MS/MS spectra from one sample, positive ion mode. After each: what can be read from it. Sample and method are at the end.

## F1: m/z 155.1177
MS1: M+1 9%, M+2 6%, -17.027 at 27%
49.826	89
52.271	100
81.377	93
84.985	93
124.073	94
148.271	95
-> The ion is C8H15N2O+. A better scan would help confirm this. Much of the strong signal is not assigned to this ion. RT 7.7 min. CE 50.

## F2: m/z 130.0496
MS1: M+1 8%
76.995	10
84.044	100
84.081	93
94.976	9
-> C5H8NO3+; most likely C5H7NO3 as [M+H]+. No structure assigned. Confidence 0.74. RT 7.7 min. CE 50.
Peak formulas, by exact mass: 84.044 = C4H6NO+ loss of CH2O2
Possible structures for C5H7NO3 [M+H]+ (probability): Pyroglutamic acid, O=C1CCC(C(=O)O)N1 (0.26) | other (0.74)

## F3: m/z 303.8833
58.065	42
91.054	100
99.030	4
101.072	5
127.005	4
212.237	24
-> No annotation. The spectrum may be mixed. RT 7.9 min. CE 50.

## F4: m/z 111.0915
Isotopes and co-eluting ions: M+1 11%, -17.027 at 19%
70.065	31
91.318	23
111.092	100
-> The ion is C6H11N2+. This ion alone may not settle the call. Confidence 0.97. RT 7.7 min. CE 50.
Peak formulas, by exact mass: 70.065 = C4H8N+ loss of C2H3N | 111.092 = C6H11N2+ (precursor)

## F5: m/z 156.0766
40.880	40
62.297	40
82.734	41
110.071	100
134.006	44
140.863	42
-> C6H10N3O2+; most likely C6H9N3O2 as [M+H]+. No structure assigned. Much of the strong signal is not assigned to this ion. The spectrum may be mixed. RT 7.9 min. CE 50.

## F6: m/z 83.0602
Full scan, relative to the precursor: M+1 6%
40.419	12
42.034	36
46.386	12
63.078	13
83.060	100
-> The ion is C4H7N2+. A better scan would help confirm this. RT 7.7 min. CE 50.

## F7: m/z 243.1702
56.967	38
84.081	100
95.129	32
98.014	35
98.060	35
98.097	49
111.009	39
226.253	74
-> The ion is C12H23N2O3+. A better scan would help confirm this. Much of the strong signal is not assigned to this ion. The spectrum may be mixed. RT 7.9 min. CE 50.

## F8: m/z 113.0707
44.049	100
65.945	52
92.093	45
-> Ion formula probably C5H9N2O+. Confidence 0.85. The spectrum may be mixed. RT 7.7 min. CE 50.
Peak formulas, by exact mass: 44.049 = C2H6N+ loss of C3H3NO

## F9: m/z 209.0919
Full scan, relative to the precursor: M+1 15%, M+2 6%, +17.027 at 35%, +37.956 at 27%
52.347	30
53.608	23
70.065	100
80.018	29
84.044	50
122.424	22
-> The ion is C10H13N2O3+. Likely class: Carboxylic acids and derivatives. Confidence 0.93. RT 7.8 min. CE 50.
Peak formulas, by exact mass: 70.065 = C4H8N+ | 84.044 = C4H6NO+

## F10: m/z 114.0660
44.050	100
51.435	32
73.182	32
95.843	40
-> Ion formula probably C4H8N3O+. A better scan would help confirm this. Much of the strong signal is not assigned to this ion. The spectrum may be mixed. RT 7.8 min. CE 50.

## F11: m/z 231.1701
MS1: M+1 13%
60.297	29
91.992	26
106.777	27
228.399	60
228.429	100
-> The ion is C11H23N2O3+. A better scan would help confirm this. Much of the strong signal is not assigned to this ion. RT 7.8 min. CE 50.

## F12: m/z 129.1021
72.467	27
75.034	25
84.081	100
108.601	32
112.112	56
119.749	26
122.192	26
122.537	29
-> C6H13N2O+; most likely C6H12N2O as [M+H]+. No structure assigned. Much of the strong signal is not assigned to this ion. The spectrum may be mixed. RT 7.8 min. CE 50.

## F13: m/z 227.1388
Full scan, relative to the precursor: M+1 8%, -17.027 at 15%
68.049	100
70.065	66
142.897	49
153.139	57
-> Ion formula probably C11H19N2O3+. Confidence 0.89. RT 7.7 min. CE 50.
Peak formulas, by exact mass: 68.049 = C4H6N+ | 70.065 = C4H8N+ | 153.139 = C9H17N2+ loss of C2H2O3

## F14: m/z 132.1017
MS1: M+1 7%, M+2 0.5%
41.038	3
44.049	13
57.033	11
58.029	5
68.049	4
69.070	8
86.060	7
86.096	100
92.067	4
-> Likely Leucine, CC(C)CC(N)C(=O)O or a close isomer (C6H13NO2, [M+H]+). Likely class: Carboxylic acids and derivatives. Confidence 0.84. RT 7.9 min. CE 50.
Peak formulas, by exact mass: 44.049 = C2H6N+ loss of C4H8O2 | 57.033 = C3H5O+ loss of C3H9NO | 58.029 = C2H4NO+ loss of C4H10O | 69.070 = C5H9+ loss of CH5NO2 | 86.060 = C4H8NO+ loss of C2H6O | 86.096 = C5H12N+ loss of CH2O2
Possible structures for C6H13NO2 [M+H]+ (probability): Leucine, CC(C)CC(N)C(=O)O (0.84) | other (0.16)

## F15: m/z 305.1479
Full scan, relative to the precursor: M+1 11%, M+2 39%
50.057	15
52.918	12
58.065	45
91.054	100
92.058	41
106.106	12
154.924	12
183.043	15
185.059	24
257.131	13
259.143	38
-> Precursor loses CH2O2 to 259.143. RT 7.9 min. CE 50.

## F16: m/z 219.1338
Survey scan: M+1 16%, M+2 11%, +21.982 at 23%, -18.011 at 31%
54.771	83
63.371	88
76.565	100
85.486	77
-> The ion is C9H19N2O4+. A better scan would help confirm this. Much of the strong signal is not assigned to this ion. RT 7.8 min. CE 50.

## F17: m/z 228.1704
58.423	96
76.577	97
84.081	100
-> The ion is C11H22N3O2+. A better scan would help confirm this. The spectrum may be mixed. RT 7.7 min. CE 50.

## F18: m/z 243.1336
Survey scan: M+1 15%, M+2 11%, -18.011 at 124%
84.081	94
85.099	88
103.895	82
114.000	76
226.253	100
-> The ion is C11H19N2O4+. A better scan would help confirm this. Much of the strong signal is not assigned to this ion. RT 7.7 min. CE 50.

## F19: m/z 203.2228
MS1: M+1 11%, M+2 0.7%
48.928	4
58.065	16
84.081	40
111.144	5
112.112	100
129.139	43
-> Likely Spermine, NCCCNCCCCNCCCN (C10H26N4, [M+H]+). Much of the strong signal is not assigned to this ion. RT 7.8 min. CE 50.

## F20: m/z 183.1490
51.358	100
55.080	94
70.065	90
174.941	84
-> Ion formula probably C10H19N2O+. May be an in-source fragment. Much of the strong signal is not assigned to this ion. The spectrum may be mixed. RT 7.7 min. CE 50.

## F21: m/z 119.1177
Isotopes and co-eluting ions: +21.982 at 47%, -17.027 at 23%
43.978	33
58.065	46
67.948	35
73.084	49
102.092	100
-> C5H15N2O+; most likely C5H14N2O as [M+H]+. No structure assigned. Confidence 0.89. RT 7.8 min. CE 50.
Peak formulas, by exact mass: 58.065 = C3H8N+ loss of C2H7NO | 102.092 = C5H12NO+ loss of NH3
Possible structures for C5H14N2O [M+H]+ (probability): 1-[aminomethyl(methyl)amino]propan-2-ol, CC(O)CN(C)CN (0.18) | 2-[aminomethyl(ethyl)amino]ethanol, CCN(CN)CCO (0.07) | 1-(2-aminoethylamino)propan-2-ol, CC(O)CNCCN (0.06) | other (0.69)

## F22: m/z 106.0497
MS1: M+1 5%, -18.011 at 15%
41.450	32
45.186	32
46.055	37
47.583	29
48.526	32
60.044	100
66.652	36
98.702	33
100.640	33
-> The ion is C3H8NO3+. A better scan would help confirm this. Much of the strong signal is not assigned to this ion. RT 7.7 min. CE 50.

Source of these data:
Instrument: Thermo Orbitrap Exploris 240
Sample: run type: blank; material: Bacterial cells
Project: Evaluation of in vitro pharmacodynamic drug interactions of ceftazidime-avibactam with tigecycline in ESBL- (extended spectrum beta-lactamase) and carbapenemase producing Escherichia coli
